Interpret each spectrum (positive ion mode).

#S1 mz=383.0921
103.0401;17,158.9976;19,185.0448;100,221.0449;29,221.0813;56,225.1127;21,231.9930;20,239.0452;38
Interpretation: No formula scored well. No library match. tR 1.0 min.

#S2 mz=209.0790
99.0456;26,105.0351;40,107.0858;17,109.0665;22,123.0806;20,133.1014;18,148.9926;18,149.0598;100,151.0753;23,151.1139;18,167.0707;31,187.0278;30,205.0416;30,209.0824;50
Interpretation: Best ion formula, uncertain: C9H14NaO4+. A better scan would help confirm this. Some main peaks are unassigned, so the spectrum may be mixed. tR 1.0 min.

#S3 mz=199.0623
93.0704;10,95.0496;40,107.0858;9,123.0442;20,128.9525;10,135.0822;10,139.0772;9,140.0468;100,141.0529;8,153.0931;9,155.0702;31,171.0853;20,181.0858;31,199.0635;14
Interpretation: Low-mass fragments fit 123.0442 C7H7O2+, 95.0496 C6H7O+, 93.0704 C7H9+. No formula scored well. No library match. tR 1.0 min.

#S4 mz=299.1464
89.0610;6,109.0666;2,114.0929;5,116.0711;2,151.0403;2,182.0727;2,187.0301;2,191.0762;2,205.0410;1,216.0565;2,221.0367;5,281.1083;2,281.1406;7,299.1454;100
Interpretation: Best ion formula, uncertain: C13H24NaO6+. A better scan would help confirm this. tR 1.0 min.

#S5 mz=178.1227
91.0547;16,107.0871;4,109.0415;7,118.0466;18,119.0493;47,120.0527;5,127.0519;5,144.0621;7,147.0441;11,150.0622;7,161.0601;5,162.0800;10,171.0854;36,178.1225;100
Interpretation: Precursor loses C3H9N to 119.0493. Best ion formula, uncertain: C11H16NO+. tR 1.0 min.

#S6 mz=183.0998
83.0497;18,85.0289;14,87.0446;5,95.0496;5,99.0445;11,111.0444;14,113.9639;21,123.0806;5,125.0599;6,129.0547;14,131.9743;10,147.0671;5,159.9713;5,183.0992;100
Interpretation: Best ion formula, uncertain: C6H11N6O+. tR 1.1 min.

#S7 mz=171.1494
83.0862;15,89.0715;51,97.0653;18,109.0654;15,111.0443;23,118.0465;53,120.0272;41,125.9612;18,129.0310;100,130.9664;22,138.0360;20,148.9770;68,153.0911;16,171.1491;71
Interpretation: Best ion formula, uncertain: C9H19N2O+. A better scan would help confirm this. Some main peaks are unassigned, so the spectrum may be mixed. tR 1.1 min.

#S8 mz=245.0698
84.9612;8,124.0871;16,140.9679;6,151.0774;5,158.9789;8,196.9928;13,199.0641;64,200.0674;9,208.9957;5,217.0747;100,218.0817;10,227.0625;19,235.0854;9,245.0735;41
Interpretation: Likely metal adduct ion. tR 1.1 min.

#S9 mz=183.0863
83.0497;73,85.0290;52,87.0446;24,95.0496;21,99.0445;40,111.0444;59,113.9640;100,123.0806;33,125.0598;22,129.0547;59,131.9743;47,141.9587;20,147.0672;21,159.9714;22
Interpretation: Precursor loses 3 H2O to 129.0547. Best ion formula, uncertain: C6H15O6+. Another ion of the same compound would help confirm this. tR 1.1 min.

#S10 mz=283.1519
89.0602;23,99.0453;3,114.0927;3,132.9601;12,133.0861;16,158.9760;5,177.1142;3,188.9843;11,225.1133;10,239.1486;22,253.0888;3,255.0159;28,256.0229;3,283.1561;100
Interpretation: Low-mass fragments fit 133.0861 C6H13O3+, 89.0602 C4H9O2+. Commonly read as 133.0861 (polyethylene glycol unit), 89.0602 (polyethylene glycol unit), though other structures fit. No formula scored well. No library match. tR 1.1 min.

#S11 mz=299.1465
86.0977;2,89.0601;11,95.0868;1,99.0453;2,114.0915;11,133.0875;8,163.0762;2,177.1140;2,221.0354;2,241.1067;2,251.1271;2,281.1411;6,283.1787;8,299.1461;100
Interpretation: Low-mass fragments fit 114.0915 C6H12NO+, 89.0601 C4H9O2+. Commonly read as 89.0601 (polyethylene glycol unit), though other structures fit. No formula scored well. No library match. tR 1.1 min.

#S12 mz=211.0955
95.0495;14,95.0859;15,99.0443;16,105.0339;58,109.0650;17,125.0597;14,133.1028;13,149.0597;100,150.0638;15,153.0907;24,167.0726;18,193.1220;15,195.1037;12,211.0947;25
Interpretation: Best ion formula, uncertain: C11H15O4+. tR 1.1 min.

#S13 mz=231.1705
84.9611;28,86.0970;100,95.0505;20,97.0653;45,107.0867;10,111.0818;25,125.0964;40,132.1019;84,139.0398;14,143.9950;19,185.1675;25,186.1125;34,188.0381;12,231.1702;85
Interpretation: Precursor loses C2H7N to 186.1125. Main product ions: 132.1019 C6H14NO2+, 97.0653 C6H9O+, 86.0970 C5H12N+. Ion C11H23N2O3+, likely [M+H]+ of C11H22N2O3; structure open. Class: Carboxylic acids and derivatives. tR 1.1 min.
Chance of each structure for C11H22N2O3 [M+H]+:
  2-(5-aminopentanoylamino)-4-methylpentanoic acid, CC(C)CC(NC(=O)CCCCN)C(=O)O: 0.31
  Valylleucine, CC(C)CC(NC(=O)C(N)C(C)C)C(=O)O: 0.04
  not listed: 0.65

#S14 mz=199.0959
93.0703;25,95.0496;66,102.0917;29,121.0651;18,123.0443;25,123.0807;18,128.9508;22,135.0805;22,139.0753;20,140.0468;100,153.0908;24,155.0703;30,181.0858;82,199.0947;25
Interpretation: Precursor loses H2O to 181.0858, CH2O2 to 153.0908, C2H4O2 to 139.0753, CH2O2 + H2O to 135.0805. Ion C10H15O4+, likely [M+H]+ of C10H14O4; structure open. A better scan would help confirm this. tR 1.1 min.

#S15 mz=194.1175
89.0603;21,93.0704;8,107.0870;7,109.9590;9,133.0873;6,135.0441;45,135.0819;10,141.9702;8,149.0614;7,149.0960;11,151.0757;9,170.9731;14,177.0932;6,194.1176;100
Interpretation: Precursor loses CH3NO to 149.0960, C3H9N to 135.0441. Ion formula C11H16NO2+; adduct and structure open. tR 1.1 min.

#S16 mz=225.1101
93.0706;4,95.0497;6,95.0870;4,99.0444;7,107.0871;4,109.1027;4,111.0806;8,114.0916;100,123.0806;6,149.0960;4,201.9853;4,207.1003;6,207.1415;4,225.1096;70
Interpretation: Best ion formula, uncertain: C10H18NaO4+. A better scan would help confirm this. Some main peaks are unassigned, so the spectrum may be mixed. tR 1.2 min.

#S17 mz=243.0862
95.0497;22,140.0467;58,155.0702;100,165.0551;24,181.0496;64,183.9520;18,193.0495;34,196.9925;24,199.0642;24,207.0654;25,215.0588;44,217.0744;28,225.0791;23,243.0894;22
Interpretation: Precursor loses 2 H2O to 207.0654. [M+H]+ of C11H14O6; a weak lead is 2,3-dihydroxy-1-(4-hydroxy-3,5-dimethoxyphenyl)propan-1-one, COc1cc(C(=O)C(O)CO)cc(OC)c1O or something close to it. A better scan would help confirm this. tR 1.2 min.
Chance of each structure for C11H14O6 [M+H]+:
  2,3-dihydroxy-1-(4-hydroxy-3,5-dimethoxyphenyl)propan-1-one, COc1cc(C(=O)C(O)CO)cc(OC)c1O: 0.40
  3,3-dihydroxy-1-(4-hydroxy-3,5-dimethoxyphenyl)propan-1-one, COc1cc(C(=O)CC(O)O)cc(OC)c1O: 0.03
  methyl 2-hydroxy-2-(4-hydroxy-3,5-dimethoxyphenyl)acetate, COC(=O)C(O)c1cc(OC)c(O)c(OC)c1: 0.03
  not listed: 0.54

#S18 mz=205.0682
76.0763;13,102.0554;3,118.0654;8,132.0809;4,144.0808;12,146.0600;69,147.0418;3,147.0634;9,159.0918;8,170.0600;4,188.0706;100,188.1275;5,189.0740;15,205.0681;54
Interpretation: Low-mass fragments fit 159.0918 C10H11N2+, 144.0808 C10H10N+. No formula scored well. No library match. tR 1.2 min.

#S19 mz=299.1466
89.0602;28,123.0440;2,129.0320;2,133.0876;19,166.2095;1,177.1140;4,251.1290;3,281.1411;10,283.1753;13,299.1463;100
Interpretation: Best ion formula, uncertain: C13H24NaO6+. A better scan would help confirm this. tR 1.2 min.

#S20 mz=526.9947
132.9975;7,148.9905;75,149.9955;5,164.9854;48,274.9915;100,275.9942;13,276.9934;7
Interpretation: Ranked ion formulas (unconfirmed): C11H17N2O18P2+ (100% of fragment height). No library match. tR 1.2 min.

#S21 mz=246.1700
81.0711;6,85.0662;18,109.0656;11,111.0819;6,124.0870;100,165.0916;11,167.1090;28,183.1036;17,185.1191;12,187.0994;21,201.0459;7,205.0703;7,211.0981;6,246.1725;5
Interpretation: Ion formula C12H24NO4+; adduct and structure open. A better scan would help confirm this. tR 1.2 min.

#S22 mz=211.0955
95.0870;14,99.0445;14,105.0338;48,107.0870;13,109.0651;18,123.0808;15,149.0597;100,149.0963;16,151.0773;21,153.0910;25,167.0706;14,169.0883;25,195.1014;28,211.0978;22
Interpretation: Main product ions: 153.0910 C9H13O2+, 149.0597 C9H9O2+, 109.0651 C7H9O+, 105.0338 C7H5O+. Best ion formula, uncertain: C11H15O4+. tR 1.2 min.

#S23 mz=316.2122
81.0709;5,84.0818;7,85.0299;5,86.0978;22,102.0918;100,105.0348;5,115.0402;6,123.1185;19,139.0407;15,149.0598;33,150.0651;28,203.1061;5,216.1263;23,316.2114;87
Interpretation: Ion C16H30NO5+, likely [M+H]+ of C16H29NO5; structure open. A better scan would help confirm this. tR 1.3 min.
Chance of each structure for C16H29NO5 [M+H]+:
  COC(=O)CCC(=O)OCCN1C(C)(C)CC(O)CC1(C)C: 0.44
  C=C(CC(=O)OC)OOCCN1C(C)(C)CC(O)CC1(C)C: 0.05
  COC(=O)CCC(=O)OCCN1C(C)(C)CCC(O)C1(C)C: 0.03
  not listed: 0.48

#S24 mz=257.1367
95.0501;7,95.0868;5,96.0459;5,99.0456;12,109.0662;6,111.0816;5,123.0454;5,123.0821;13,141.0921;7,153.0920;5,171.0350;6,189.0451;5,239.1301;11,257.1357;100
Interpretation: No formula scored well. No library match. tR 1.3 min.

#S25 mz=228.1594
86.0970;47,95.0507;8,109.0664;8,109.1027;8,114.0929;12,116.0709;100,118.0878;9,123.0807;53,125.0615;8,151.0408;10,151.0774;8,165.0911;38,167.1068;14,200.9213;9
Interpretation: Ion formula C12H22NO3+; adduct and structure open. A better scan would help confirm this. tR 1.3 min.

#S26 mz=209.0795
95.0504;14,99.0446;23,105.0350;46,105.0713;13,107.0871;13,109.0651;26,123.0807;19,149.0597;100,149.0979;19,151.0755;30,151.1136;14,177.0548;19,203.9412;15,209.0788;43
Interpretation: Precursor loses C2H4O2 to 149.0597. Best ion formula, uncertain: C9H14NaO4+. A better scan would help confirm this. tR 1.3 min.

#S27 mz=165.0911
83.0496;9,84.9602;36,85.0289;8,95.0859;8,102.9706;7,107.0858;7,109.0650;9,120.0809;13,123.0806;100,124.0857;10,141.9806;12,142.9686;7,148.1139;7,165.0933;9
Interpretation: Low-mass fragments fit 120.0809 C8H10N+, 109.0650 C7H9O+, 83.0496 C5H7O+. No formula scored well. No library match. tR 1.3 min.

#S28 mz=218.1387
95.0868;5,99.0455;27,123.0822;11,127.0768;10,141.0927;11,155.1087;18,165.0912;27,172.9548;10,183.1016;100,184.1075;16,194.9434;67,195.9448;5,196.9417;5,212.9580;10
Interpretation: Precursor loses H2O + NH3 to 183.1016. Ion formula C10H20NO4+; adduct and structure open. A better scan would help confirm this. tR 1.3 min.

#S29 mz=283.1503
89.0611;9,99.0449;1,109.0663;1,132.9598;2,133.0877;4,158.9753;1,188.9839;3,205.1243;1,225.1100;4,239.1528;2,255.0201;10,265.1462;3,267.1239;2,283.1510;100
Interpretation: Best ion formula, uncertain: C13H24NaO5+. A better scan would help confirm this. tR 1.3 min.

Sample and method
Listed for the study as a whole: Homo sapiens, environmental samples
Acquired on: Orbitrap (Q-Exactive)
Study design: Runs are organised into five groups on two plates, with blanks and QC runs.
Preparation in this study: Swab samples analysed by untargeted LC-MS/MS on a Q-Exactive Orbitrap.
Material: swab
